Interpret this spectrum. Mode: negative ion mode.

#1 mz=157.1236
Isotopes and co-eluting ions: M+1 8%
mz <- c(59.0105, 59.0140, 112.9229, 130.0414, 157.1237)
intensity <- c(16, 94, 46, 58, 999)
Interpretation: Likely formula C9H18O2 ([M-H]-, ion C9H17O2-). RT = 67 s Energy setting: 77.

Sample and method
Mass spectrometer: Thermo Orbitrap Exploris 240
Run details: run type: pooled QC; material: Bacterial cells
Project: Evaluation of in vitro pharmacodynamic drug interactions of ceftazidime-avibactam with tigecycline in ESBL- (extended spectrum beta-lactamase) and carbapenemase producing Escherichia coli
